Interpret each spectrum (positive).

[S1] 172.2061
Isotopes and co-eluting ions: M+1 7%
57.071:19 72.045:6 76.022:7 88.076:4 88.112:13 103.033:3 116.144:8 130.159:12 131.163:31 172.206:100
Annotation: C11H26N+; most likely C11H25N as [M+H]+. No structure assigned. Likely class: Organonitrogen compounds. (p = 0.98). tR 12.3 min. Collision energy 60.
Chance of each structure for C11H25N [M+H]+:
  0.40 Iproheptine, CC(C)CCCC(C)NC(C)C
  0.05 3-methyl-N-pentan-2-ylpentan-2-amine, CCCC(C)NC(C)C(C)CC
  0.03 undecan-1-amine, CCCCCCCCCCCN
  0.52 none of these
Assigned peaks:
  m/z 172.206 precursor
  m/z 130.159 C8H20N+ (C3H6 lost)
  m/z 116.144 C7H18N+ (C4H8 lost)
  m/z 88.112 C5H14N+ (C6H12 lost)
  m/z 57.071 C4H9+

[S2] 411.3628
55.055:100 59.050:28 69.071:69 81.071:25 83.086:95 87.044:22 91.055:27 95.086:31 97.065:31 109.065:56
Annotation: C29H47O+; most likely C29H46O as [M+H]+. No structure assigned. Likely class: Steroids and steroid derivatives. (p = 0.84). tR 12.3 min. Collision energy 60.
Chance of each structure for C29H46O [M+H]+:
  0.12 Stigmasta-4,22-dien-3-one, CCC(C=CC(C)C1CCC2C3CCC4=CC(=O)CCC4(C)C3CCC12C)C(C)C
  0.10 C=C1CCC(O)CC1=CC=C1CCCC2(C)C1CCC2C(C)C=CC(C)C(C)(C)C
  0.06 C=C1CCC(O)CC1=CC=C1CCCC2(C)C1CCC2C(C)C=CC(CC)C(C)C
  0.05 C=C1CCC(O)CC1=CC=C1CCCC2(C)C1CCC2C(C)C=CC(C)(C)C(C)C
  0.67 none of these
Assigned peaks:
  m/z 109.065 C7H9O+
  m/z 97.065 C6H9O+
  m/z 95.086 C7H11+
  m/z 91.055 C7H7+
  m/z 83.086 C6H11+
  m/z 81.071 C6H9+
  m/z 69.071 C5H9+
  m/z 59.050 C3H7O+
  m/z 55.055 C4H7+

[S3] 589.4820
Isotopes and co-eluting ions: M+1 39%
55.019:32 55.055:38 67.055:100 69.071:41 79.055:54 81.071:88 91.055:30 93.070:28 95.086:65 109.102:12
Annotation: Best ion formula, uncertain: C37H65O5+. (p = 0.62). tR 12.3 min. Collision energy 60.
Chance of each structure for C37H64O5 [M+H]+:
  0.11 CCCCCCCCCCC1OC1CCC1OC1CCC1OC1CCCCCCCCCCCCC1=CC(C)OC1=O
  0.89 none of these
Assigned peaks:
  m/z 109.102 C8H13+
  m/z 95.086 C7H11+
  m/z 93.070 C7H9+
  m/z 91.055 C7H7+
  m/z 81.071 C6H9+
  m/z 79.055 C6H7+
  m/z 69.071 C5H9+
  m/z 67.055 C5H7+
  m/z 55.055 C4H7+
  m/z 55.019 C3H3O+

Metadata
MS platform: Thermo Q Exactive Orbitrap
Run type: pooled QC
Run details: material: Feces; duration: 2 weeks; chromatography: Reversed phase; ACQUITY UPLC HSS T3 (100 x 2.1mm, 1.8um)
Project: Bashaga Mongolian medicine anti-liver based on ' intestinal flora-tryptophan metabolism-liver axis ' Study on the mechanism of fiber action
